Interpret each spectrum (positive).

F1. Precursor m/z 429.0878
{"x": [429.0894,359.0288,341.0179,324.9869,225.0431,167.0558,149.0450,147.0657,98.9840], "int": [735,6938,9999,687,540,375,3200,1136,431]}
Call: Reads as siloxane background ion. (p = 0.95). Eluted at 29.1 min.

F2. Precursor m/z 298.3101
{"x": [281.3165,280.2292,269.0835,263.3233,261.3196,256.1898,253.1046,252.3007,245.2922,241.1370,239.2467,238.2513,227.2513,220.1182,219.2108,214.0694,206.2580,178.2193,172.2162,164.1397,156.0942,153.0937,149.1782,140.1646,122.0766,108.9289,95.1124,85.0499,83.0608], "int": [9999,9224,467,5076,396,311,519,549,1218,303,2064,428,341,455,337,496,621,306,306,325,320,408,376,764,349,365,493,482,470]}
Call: Ion formula probably C19H40NO+. Much of the strong signal is not assigned to this ion. Eluted at 29.9 min.

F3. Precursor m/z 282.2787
{"x": [282.2797,265.2532,247.2427,226.2171,212.2013,198.1857,191.1799,184.1701,181.1592,177.1642,170.1544,167.1436,165.1642,163.1486,156.1387,153.1277,151.1486,149.1329,142.1231,139.1121,137.1328,135.1172,128.1073,125.1328,125.0963,123.1170,121.1014,114.0915,111.1170,111.0806,109.1013,107.0856,100.0757,97.1012,97.0648,95.0855], "int": [9999,2585,2442,224,239,234,211,208,128,247,255,128,168,357,309,169,172,543,376,226,202,602,471,168,244,248,303,549,474,242,363,151,291,611,169,366], "ion": ["C18H36NO+ (precursor)","C18H33O+ (NH3 lost)","C18H31+ (H2O + NH3 lost)","C14H28NO+ (C4H8 lost)","C13H26NO+ (C5H10 lost)","C12H24NO+ (C6H12 lost)","","C11H22NO+ (C7H14 lost)","C12H21O+","","C10H20NO+","C11H19O+","C12H21+","","C9H18NO+","C10H17O+","C11H19+","C11H17+","C8H16NO+","C9H15O+","C10H17+","C10H15+","C7H14NO+","C9H17+","C8H13O+","C9H15+","C9H13+","C6H12NO+","C8H15+","C7H11O+","C8H13+","C8H11+","C5H10NO+","C7H13+","C6H9O+","C7H11+"]}
Call: Tentatively the lipid FA 18:1 amide (C18H35NO, [M+H]+). (p = 0.61). Eluted at 30.0 min.

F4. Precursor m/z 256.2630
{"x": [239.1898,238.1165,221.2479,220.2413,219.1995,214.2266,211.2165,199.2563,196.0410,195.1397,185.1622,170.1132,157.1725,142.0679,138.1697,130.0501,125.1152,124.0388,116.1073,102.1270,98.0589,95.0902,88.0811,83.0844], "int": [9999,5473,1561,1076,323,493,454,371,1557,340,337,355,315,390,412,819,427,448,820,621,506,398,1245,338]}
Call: Ion formula probably C16H34NO+. Much of the strong signal is not assigned to this ion. Eluted at 29.8 min.

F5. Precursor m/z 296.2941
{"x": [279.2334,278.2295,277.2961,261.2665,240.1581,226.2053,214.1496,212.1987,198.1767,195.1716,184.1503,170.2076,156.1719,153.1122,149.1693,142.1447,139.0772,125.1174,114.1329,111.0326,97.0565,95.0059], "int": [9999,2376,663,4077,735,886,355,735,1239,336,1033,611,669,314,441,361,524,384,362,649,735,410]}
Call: Ion formula probably C19H38NO+. A better scan would help confirm this. Much of the strong signal is not assigned to this ion. Eluted at 30.2 min.

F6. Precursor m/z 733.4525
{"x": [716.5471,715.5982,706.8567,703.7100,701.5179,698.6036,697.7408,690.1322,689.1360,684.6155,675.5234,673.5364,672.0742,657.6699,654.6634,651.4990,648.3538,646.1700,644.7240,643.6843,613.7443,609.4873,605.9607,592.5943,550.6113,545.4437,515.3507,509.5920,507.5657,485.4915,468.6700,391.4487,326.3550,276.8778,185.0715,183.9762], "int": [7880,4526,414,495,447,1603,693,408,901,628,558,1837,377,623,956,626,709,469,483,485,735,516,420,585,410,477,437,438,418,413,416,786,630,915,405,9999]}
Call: Ion formula probably C41H65O11+. A better scan would help confirm this. Much of the strong signal is not assigned to this ion. Eluted at 28.9 min.

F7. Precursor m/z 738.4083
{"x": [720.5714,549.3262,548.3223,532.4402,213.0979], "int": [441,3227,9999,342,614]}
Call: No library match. Formula candidates: C35H66NO11P2+ (73% of fragment height). Eluted at 29.0 min.

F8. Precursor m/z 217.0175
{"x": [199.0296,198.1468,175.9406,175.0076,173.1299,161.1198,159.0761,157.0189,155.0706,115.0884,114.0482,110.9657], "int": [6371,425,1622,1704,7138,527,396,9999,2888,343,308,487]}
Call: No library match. No formula scored well. Losses from the precursor: C2H2O to 175.0076. Eluted at 29.7 min.

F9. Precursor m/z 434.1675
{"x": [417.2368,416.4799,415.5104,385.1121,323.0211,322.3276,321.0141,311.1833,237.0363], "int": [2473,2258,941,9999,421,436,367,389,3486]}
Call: Ion formula probably C22H23F3N3O3+. Eluted at 29.8 min.

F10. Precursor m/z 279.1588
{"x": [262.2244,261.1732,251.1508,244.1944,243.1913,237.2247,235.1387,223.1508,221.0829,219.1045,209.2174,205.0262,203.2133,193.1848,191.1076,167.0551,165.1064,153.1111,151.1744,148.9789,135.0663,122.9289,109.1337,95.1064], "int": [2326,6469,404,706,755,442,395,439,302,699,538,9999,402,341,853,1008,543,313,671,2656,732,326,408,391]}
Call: Ion formula probably C16H23O4+. A better scan would help confirm this. Much of the strong signal is not assigned to this ion. Eluted at 29.6 min.

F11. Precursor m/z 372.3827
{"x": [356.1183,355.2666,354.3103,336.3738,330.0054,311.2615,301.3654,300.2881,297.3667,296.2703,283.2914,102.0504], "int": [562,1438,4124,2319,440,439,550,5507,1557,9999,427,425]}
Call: Ion formula probably C23H50NO2+. A better scan would help confirm this. Eluted at 29.1 min.

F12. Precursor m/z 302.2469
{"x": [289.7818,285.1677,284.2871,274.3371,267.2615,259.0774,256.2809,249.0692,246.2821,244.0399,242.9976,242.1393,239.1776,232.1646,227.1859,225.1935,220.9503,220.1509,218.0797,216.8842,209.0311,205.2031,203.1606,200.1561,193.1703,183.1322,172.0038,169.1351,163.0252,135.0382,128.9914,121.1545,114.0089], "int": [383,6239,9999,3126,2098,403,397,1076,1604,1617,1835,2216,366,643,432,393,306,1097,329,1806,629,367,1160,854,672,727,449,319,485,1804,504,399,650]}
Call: Ion formula probably C20H32NO+. Eluted at 30.3 min.

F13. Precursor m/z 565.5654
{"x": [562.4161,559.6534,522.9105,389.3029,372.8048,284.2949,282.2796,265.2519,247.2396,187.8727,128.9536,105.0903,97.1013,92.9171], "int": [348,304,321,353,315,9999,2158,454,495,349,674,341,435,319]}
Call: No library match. Formula candidates: C36H73N2O2+ (38% of fragment height). Eluted at 29.3 min.

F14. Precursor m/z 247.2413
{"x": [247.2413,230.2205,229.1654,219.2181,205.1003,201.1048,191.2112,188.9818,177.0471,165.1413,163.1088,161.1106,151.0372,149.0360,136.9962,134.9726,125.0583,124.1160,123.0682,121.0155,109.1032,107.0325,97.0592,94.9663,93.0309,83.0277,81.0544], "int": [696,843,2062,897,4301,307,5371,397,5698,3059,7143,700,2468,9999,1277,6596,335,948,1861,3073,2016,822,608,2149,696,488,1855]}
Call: The ion is C18H31+. A better scan would help confirm this. Much of the strong signal is not assigned to this ion. Eluted at 29.5 min.

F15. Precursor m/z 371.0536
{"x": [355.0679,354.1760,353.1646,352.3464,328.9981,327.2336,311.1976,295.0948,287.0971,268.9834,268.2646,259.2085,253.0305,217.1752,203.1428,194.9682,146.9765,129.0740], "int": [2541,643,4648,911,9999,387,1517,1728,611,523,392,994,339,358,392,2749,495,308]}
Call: Reads as metal adduct ion. A better scan would help confirm this. (p = 0.75). Eluted at 29.4 min.

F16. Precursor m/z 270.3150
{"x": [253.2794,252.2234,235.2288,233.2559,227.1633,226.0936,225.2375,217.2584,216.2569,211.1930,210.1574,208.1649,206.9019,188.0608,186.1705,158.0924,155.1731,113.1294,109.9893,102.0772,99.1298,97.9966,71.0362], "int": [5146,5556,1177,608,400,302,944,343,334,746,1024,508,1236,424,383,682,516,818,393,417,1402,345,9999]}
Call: Ion formula probably C18H40N+. Much of the strong signal is not assigned to this ion. Eluted at 29.1 min.

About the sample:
Species: Homo sapiens
MS platform: LTQ Orbitrap Velos
Study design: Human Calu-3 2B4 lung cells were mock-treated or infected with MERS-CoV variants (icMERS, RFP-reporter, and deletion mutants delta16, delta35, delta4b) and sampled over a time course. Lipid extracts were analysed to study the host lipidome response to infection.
Material: Calu-3 2B4 cells
Time: 12 hours
Method: lipidomics, positive mode
Treatment: MERS-CoV delta16 mutant infection
Data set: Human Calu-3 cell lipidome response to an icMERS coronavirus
